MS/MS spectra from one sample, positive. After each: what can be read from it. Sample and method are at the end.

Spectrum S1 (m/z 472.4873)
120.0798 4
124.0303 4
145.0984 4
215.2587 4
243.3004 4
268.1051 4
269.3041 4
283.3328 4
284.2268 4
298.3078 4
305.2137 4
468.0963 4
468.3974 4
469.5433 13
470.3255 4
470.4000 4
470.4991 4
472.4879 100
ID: No confident match or formula. Elutes at 11.5 min.

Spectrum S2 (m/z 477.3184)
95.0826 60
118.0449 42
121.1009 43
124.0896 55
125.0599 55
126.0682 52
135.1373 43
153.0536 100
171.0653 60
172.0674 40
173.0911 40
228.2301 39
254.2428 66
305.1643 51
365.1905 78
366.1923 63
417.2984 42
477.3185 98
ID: Best ion formula, uncertain: C26H46NaO6+. This scan alone may not settle the call. Some main peaks are unassigned, so the spectrum may be mixed. Elutes at 8.6 min.

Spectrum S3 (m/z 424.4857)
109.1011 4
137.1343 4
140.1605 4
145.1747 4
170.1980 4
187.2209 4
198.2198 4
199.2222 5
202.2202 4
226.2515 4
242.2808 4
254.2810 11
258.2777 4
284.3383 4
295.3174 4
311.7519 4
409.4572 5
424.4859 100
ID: Best ion formula, uncertain: C29H62N+. This scan alone may not settle the call. Elutes at 10.0 min.

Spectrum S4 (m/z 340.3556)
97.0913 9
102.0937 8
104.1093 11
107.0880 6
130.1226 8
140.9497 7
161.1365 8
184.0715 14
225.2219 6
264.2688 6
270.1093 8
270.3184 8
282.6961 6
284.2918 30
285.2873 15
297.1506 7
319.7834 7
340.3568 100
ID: Precursor loses C4H8 to 284.2918. Elutes at 9.2 min.

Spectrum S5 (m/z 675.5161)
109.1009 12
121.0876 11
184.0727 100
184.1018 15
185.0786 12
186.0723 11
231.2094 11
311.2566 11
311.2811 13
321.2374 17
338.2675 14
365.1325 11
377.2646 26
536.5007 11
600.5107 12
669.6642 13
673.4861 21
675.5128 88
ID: Low-mass fragments fit 109.1009 C8H13+. Elutes at 8.3 min.

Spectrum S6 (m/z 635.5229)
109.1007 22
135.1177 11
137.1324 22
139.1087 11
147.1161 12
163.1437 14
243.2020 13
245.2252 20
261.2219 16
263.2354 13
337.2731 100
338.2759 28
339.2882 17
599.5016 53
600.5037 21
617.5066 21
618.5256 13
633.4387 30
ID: Best ion formula, uncertain: C39H71O6+. Elutes at 10.0 min.
Peak formulas, by exact mass: 599.5016 C39H67O4+ loss of 2 H2O | 339.2882 C21H39O3+ | 337.2731 C21H37O3+ | 263.2354 C18H31O+ | 261.2219 C18H29O+ | 245.2252 C18H29+ | 147.1161 C11H15+ | 137.1324 C10H17+ | 135.1177 C10H15+ | 109.1007 C8H13+

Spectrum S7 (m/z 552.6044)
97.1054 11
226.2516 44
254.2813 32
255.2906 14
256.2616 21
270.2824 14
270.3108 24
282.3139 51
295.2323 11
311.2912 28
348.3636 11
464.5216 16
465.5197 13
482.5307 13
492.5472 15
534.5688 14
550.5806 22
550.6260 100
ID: Unassigned. Elutes at 10.7 min.

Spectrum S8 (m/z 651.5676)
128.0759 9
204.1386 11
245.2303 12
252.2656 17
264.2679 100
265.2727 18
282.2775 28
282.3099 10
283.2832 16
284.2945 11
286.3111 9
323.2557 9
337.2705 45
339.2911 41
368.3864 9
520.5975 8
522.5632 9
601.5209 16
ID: Best ion formula, uncertain: C39H75N2O5+. Confidence 0.60. Elutes at 10.4 min.
Peak formulas, by exact mass: 522.5632 C35H72NO+ | 368.3864 C24H50NO+ | 337.2705 C16H37N2O5+ | 286.3111 C18H40NO+ | 284.2945 C18H38NO+ | 282.2775 C18H36NO+ | 264.2679 C18H34N+ | 204.1386 C13H18NO+

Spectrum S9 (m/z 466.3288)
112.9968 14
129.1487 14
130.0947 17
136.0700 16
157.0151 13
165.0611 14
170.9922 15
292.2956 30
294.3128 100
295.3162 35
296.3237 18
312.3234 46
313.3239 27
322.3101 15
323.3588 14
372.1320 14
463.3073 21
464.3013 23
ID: The ion is C23H49NO6P+. Elutes at 6.6 min.

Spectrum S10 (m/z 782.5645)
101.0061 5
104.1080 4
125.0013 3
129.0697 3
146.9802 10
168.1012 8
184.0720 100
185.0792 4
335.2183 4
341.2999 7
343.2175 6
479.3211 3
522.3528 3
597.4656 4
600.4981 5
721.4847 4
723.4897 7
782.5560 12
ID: Best ion formula, uncertain: C42H82NNaO8P+. Class: Glycerophospholipids. Confidence 0.87. Elutes at 6.4 min.
Peak formulas, by exact mass: 723.4897 C39H73NaO8P+ loss of C3H9N | 600.4981 C36H67NNaO4+ | 185.0792 C7H14NaO4+ | 168.1012 C9H14NO2+

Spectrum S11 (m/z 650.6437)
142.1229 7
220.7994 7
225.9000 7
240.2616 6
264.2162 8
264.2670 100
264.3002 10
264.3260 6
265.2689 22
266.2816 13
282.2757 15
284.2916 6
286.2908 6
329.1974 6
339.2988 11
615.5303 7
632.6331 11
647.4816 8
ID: Likely formula C42H83NO3 ([M+H]+, ion C42H84NO3+). Class: Sphingolipids. Confidence 0.79. Elutes at 10.5 min.
Peak formulas, by exact mass: 632.6331 C42H82NO2+ loss of H2O | 264.2670 C18H34N+ | 142.1229 C8H16NO+

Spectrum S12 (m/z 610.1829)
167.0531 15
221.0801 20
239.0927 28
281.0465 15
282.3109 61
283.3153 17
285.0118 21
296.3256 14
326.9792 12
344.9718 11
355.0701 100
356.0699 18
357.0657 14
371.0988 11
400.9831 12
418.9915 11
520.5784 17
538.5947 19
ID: Likely siloxane background ion. This scan alone may not settle the call. Confidence 0.93. Elutes at 10.9 min.

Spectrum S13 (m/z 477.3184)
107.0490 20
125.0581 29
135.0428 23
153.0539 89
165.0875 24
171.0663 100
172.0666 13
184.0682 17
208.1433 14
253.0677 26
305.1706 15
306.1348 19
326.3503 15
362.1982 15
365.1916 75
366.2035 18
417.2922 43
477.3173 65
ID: Best ion formula, uncertain: C26H46NaO6+. This scan alone may not settle the call. Elutes at 8.9 min.

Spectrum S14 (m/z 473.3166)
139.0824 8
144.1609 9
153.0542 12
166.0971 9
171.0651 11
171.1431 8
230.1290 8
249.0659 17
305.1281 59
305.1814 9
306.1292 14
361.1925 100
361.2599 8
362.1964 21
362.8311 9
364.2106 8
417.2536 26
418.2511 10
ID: Best ion formula, uncertain: C31H41N2O2+. Another ion of the same compound would help confirm this. Confidence 0.86. Elutes at 9.0 min.
Peak formulas, by exact mass: 417.2536 C27H33N2O2+ loss of C4H8 | 361.1925 C23H25N2O2+ | 305.1281 C19H17N2O2+ | 249.0659 C15H9N2O2+

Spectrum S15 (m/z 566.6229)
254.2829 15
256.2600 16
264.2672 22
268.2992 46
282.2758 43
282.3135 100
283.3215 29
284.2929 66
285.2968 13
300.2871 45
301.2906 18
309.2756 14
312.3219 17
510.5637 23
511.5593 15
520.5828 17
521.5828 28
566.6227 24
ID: Best ion formula, uncertain: C38H80NO+. Elutes at 11.4 min.

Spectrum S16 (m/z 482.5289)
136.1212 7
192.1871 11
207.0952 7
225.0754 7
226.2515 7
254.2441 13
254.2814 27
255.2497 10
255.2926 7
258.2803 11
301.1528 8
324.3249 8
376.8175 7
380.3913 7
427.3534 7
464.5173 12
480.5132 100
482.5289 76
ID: The ion is C32H68NO+. This scan alone may not settle the call. Elutes at 8.6 min.

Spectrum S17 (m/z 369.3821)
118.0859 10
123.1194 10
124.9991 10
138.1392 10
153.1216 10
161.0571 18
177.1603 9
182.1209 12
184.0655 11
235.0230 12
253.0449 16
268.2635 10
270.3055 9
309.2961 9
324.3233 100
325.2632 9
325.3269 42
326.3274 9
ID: Best ion formula, uncertain: C23H49N2O+. This scan alone may not settle the call. Some main peaks are unassigned, so the spectrum may be mixed. Elutes at 7.2 min.

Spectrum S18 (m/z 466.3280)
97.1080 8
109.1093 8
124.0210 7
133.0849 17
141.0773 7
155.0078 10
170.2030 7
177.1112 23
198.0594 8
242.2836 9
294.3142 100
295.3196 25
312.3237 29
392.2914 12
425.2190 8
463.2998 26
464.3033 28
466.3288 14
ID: Probably LPE O-18:1, C23H48NO6P, as [M+H]+. Confidence 0.75. Elutes at 6.8 min.
Peak formulas, by exact mass: 466.3288 C23H49NO6P+ precursor | 392.2914 C20H43NO4P+ loss of C3H6O2 | 312.3237 C20H42NO+ | 294.3142 C20H40N+ | 242.2836 C16H36N+

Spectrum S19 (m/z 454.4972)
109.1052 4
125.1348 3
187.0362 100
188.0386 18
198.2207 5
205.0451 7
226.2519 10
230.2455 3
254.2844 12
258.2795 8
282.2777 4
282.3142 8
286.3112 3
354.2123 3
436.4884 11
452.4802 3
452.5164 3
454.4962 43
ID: Best ion formula, uncertain: C30H64NO+. This scan alone may not settle the call. Some main peaks are unassigned, so the spectrum may be mixed. Elutes at 9.9 min.

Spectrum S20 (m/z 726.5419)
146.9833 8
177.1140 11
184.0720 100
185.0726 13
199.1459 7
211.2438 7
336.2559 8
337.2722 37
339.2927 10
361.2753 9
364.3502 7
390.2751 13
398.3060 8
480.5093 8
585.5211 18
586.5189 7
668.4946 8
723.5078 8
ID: Best ion formula, uncertain: C41H77NO7P+. Class: Glycerophospholipids. Confidence 0.75. Elutes at 7.9 min.
Peak formulas, by exact mass: 586.5189 C38H68NO3+ | 585.5211 C39H69O3+ | 398.3060 C26H40NO2+ | 390.2751 C20H41NO4P+ | 337.2722 C21H37O3+ | 146.9833 C4H4O4P+

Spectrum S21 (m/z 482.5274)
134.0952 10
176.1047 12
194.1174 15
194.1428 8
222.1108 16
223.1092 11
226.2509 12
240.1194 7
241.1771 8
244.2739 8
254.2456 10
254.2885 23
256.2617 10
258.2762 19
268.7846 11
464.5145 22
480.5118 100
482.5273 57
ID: Best ion formula, uncertain: C32H68NO+. This scan alone may not settle the call. Elutes at 8.9 min.

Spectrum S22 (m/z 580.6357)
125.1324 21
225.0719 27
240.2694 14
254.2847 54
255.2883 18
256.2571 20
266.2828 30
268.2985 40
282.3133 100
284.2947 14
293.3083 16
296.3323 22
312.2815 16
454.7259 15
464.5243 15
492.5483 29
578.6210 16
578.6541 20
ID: Best ion formula, uncertain: C39H82NO+. This scan alone may not settle the call. Elutes at 10.2 min.

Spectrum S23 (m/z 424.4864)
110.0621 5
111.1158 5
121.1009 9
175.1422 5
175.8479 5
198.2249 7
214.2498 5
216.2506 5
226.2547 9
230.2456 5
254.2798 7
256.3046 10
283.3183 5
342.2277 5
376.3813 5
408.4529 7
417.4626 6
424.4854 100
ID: Best ion formula, uncertain: C29H62N+. This scan alone may not settle the call. Elutes at 10.0 min.

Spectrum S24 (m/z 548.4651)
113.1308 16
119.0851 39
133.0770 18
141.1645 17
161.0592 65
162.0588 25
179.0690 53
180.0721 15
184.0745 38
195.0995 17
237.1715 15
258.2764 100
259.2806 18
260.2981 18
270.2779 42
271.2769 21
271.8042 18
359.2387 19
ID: Low-mass fragments fit 141.1645 C10H21+, 119.0851 C9H11+. Elutes at 7.3 min.

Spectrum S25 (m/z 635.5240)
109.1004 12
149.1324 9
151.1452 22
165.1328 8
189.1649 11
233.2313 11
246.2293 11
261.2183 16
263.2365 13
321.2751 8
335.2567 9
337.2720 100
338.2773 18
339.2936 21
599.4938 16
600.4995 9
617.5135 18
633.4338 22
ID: The ion is C39H71O6+. Elutes at 10.0 min.

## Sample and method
Species named by the depositors: Pseudomonas aeruginosa group
Mass spectrometer: maXis
Material: sputum (uncultured)
Health: cystic fibrosis
Study: WinCF pH Experiments
Tags: cystic fibrosis
